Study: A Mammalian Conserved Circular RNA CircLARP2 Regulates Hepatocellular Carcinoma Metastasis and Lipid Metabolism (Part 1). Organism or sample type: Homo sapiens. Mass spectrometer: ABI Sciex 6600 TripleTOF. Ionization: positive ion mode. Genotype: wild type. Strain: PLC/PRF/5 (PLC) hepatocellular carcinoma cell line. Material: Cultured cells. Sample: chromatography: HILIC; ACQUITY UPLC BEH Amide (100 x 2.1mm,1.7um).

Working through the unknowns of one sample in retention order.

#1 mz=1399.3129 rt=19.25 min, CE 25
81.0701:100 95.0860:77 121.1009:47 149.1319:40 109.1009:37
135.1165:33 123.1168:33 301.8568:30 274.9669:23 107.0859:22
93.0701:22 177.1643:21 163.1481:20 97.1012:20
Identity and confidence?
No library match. No formula scored well. Fragments with one fitting formula: 163.1481 C12H19+, 135.1165 C10H15+, 123.1168 C9H15+, 121.1009 C9H13+, 109.1009 C8H13+, 107.0859 C8H11+, 97.1012 C7H13+, 95.0860 C7H11+, 93.0701 C7H9+, 81.0701 C6H9+.

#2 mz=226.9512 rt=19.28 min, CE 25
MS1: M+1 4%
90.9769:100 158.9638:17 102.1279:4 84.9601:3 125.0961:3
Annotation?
Probably not a sample metabolite as such: salt cluster ion, C3HO4F3Na3+.

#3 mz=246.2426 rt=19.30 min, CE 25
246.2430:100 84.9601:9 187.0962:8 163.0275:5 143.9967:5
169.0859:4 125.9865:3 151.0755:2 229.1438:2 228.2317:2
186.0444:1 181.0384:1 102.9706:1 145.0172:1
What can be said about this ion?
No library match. No formula scored well. The spectrum may be mixed.

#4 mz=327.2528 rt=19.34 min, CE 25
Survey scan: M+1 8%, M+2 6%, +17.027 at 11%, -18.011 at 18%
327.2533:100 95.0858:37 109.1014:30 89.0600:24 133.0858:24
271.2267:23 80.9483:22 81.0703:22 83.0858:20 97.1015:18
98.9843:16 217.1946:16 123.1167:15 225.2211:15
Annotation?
Composition C19H35O4+; not identified further. A better scan would help confirm this.
Fragment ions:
  327.2533: C19H35O4+ (precursor)
  271.2267: C16H31O3+ loss of C3H4O
  225.2211: C15H29O+ loss of C4H6O3
  217.1946: C16H25+ loss of C3H10O4
  123.1167: C9H15+
  109.1014: C8H13+
  97.1015: C7H13+
  95.0858: C7H11+
  83.0858: C6H11+
  81.0703: C6H9+

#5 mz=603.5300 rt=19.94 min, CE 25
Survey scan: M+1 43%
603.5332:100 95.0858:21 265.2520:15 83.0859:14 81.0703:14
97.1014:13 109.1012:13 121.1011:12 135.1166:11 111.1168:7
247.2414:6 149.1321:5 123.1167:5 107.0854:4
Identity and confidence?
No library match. No formula scored well. Fragments with one fitting formula: 149.1321 C11H17+, 135.1166 C10H15+, 123.1167 C9H15+, 121.1011 C9H13+, 111.1168 C8H15+, 109.1012 C8H13+, 107.0854 C8H11+, 97.1014 C7H13+, 95.0858 C7H11+, 83.0859 C6H11+, 81.0703 C6H9+.

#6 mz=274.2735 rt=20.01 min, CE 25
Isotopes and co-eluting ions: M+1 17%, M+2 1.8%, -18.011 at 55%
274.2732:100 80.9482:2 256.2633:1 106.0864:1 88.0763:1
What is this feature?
Composition C16H36NO2+; not identified further.
Fragment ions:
  274.2732: C16H36NO2+ (precursor)
  256.2633: C16H34NO+ loss of H2O
  106.0864: C4H12NO2+ loss of C12H24
  88.0763: C4H10NO+ loss of C12H26O

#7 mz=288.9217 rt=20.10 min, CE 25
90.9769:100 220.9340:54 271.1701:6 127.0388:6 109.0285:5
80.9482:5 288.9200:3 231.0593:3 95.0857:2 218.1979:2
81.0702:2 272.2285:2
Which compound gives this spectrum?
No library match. No formula scored well.

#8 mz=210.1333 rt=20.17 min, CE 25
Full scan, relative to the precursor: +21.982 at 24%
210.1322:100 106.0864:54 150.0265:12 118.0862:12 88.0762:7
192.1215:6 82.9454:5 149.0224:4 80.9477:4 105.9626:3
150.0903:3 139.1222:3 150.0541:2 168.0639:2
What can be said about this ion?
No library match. Formula candidates: C8H20NO5+ 0.63. Top candidate: [M+H]+ of C8H19NO5. Assuming C8H20NO5+: peaks explained: 118.0862 C5H12NO2+, 106.0864 C4H12NO2+, 88.0762 C4H10NO+.

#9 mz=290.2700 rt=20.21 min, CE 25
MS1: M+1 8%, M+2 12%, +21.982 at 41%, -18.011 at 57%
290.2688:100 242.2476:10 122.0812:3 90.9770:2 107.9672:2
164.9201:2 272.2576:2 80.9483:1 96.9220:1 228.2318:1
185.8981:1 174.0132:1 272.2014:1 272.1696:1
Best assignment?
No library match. No formula scored well. Fragments with one fitting formula: 122.0812 C4H12NO3+.

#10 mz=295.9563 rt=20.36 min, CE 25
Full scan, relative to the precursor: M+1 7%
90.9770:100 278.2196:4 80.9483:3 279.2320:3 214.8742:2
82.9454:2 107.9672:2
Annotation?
Likely inorganic or metal-containing ion.

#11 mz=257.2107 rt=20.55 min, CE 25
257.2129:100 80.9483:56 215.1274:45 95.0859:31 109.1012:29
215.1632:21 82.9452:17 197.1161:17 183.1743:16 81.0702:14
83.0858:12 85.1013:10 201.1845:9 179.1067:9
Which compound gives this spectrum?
Ion formula probably C15H29O3+. The spectrum may be mixed.

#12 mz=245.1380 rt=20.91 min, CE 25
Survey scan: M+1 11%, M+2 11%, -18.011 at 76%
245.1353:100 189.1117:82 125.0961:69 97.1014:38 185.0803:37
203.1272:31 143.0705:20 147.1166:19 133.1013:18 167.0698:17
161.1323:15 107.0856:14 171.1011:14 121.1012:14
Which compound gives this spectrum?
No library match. Formula candidates: C12H21O5+ 0.89. Top candidate: [M+H]+ of C12H20O5. Assuming C12H21O5+: fragments: 203.1272 C10H19O4+, 189.1117 C9H17O4+, 185.0803 C9H13O4+, 171.1011 C9H15O3+, 167.0698 C9H11O3+, 147.1166 C11H15+, 143.0705 C7H11O3+, 133.1013 C10H13+, 125.0961 C8H13O+, 121.1012 C9H13+, 107.0856 C8H11+, 97.1014 C7H13+. Losses from the precursor: C2H2O to 203.1272.

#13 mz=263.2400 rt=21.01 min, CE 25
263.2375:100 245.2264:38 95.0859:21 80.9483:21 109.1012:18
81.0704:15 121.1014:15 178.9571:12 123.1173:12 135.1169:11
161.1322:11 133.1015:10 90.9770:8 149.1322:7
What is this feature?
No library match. No formula scored well.

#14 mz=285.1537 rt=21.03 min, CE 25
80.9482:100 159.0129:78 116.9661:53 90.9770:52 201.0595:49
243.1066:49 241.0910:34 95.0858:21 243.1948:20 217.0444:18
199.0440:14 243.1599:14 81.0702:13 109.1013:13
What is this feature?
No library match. No formula scored well. Losses from the precursor: C3H6 to 243.1066. Fragments with one fitting formula: 109.1013 C8H13+, 95.0858 C7H11+, 81.0702 C6H9+. The spectrum may be mixed.

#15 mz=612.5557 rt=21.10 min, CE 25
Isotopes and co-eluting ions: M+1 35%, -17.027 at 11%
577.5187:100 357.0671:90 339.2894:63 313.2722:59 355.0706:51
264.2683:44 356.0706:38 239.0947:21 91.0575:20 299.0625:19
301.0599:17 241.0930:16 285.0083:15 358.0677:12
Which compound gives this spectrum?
Composition C37H74NO5+; not identified further.

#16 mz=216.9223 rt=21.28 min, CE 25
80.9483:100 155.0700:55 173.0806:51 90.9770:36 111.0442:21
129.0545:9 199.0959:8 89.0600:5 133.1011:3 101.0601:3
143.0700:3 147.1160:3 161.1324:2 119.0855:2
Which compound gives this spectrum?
Probably not a sample metabolite as such: salt cluster ion, C2H2O4ClNa4+. The spectrum may be mixed.

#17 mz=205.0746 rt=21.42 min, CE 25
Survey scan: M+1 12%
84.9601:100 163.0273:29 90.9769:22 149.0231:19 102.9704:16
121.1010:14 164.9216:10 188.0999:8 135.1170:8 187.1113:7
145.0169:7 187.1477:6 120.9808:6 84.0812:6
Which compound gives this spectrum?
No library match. No formula scored well. Losses from the precursor: C3H6 to 163.0273. Fragments with one fitting formula: 84.0812 C5H10N+.

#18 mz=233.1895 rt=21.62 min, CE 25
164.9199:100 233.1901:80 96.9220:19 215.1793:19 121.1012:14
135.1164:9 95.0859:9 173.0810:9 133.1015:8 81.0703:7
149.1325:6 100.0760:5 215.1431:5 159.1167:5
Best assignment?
Composition C16H25O+; not identified further. The spectrum may be mixed.

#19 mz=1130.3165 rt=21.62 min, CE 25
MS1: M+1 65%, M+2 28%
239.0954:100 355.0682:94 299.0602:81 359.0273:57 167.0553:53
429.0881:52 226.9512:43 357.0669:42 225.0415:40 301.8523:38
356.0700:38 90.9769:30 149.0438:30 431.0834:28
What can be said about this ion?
Likely siloxane background ion.

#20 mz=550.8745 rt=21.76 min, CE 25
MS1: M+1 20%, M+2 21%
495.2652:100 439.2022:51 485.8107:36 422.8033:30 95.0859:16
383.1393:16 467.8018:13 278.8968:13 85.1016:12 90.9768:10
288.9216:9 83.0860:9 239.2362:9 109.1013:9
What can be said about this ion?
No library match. No formula scored well. Fragments with one fitting formula: 109.1013 C8H13+, 95.0859 C7H11+, 85.1016 C6H13+, 83.0860 C6H11+.

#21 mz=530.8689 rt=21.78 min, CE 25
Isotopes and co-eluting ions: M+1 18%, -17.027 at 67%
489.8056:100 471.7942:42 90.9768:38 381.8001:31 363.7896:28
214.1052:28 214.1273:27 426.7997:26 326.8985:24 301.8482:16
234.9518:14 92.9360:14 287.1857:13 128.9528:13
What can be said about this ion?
Likely inorganic or metal-containing ion.

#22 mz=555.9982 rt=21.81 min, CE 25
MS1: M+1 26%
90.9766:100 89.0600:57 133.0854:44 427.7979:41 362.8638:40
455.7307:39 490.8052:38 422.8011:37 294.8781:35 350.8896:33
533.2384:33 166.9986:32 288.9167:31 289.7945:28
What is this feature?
Likely inorganic or metal-containing ion.

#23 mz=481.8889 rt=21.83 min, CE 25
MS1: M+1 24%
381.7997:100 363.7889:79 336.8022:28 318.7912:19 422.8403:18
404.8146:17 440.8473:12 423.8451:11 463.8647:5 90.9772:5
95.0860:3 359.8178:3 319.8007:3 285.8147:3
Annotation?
Likely inorganic or metal-containing ion.

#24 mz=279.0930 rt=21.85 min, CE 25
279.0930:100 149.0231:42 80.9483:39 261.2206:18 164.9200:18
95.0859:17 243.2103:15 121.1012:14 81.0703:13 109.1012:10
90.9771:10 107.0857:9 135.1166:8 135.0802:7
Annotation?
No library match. No formula scored well. The spectrum may be mixed.

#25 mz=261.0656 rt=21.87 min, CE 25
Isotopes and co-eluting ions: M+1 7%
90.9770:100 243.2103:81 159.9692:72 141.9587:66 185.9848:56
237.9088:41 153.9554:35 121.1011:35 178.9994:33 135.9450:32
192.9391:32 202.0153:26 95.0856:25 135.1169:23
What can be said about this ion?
Probably not a sample metabolite as such: iron adduct ion, FeC9H19NO4+.

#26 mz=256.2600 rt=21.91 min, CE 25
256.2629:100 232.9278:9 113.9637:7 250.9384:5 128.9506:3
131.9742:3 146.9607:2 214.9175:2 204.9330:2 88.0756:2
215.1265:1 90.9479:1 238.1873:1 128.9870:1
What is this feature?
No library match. No formula scored well.

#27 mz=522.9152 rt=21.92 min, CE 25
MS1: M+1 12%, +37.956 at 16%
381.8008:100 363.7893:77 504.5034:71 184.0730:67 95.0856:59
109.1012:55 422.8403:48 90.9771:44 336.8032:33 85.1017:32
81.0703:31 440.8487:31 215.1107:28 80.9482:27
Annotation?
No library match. No formula scored well. Fragments with one fitting formula: 109.1012 C8H13+, 95.0856 C7H11+, 85.1017 C6H13+, 81.0703 C6H9+.

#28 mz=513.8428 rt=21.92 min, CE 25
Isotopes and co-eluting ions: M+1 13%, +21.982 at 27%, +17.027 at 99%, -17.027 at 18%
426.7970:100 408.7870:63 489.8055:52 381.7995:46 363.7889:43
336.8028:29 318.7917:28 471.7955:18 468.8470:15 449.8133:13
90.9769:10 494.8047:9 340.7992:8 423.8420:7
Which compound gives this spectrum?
Likely inorganic or metal-containing ion.

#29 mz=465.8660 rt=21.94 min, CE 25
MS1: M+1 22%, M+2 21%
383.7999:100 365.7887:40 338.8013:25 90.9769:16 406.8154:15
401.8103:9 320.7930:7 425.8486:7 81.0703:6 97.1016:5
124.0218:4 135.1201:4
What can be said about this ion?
Likely inorganic or metal-containing ion.
